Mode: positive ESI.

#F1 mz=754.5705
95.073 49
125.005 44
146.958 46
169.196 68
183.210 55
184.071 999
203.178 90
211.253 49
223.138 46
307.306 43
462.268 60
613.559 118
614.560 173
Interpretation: Tentative composition C43H81NO7P+. tR 580 s.

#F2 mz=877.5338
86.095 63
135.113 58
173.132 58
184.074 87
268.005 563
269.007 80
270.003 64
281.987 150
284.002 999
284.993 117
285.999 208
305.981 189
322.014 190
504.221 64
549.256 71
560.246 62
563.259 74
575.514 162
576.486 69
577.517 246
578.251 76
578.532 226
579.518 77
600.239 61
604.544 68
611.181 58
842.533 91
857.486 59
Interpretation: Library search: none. No confident formula. By mass alone: 173.132 C13H17+, 86.095 C5H12N+. tR 586 s.

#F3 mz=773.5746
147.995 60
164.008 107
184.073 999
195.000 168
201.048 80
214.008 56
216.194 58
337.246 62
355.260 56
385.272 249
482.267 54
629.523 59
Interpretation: A weak lead: PC 34:3, C42H78NO8P, [M+NH4]+. A better scan would help confirm this. tR 588 s.

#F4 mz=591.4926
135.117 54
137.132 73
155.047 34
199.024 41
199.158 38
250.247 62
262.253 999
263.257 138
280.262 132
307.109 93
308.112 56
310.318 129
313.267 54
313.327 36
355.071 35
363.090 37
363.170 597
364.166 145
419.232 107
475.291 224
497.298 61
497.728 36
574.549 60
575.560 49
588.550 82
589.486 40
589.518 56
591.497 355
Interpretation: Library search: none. No confident formula. By mass alone: 137.132 C10H17+, 135.117 C10H15+. tR 610 s.

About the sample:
Organism: Mus musculus
MS platform: maXis
Preparation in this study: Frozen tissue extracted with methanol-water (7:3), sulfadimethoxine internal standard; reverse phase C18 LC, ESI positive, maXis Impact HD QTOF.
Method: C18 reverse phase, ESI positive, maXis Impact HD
Health: healthy
Extract: methanol-water (7:3)
Background: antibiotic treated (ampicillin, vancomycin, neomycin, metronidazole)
Material: gall bladder
Treatment: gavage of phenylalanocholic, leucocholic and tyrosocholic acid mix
Study: Antibiotic Mice All Tissue
Accession: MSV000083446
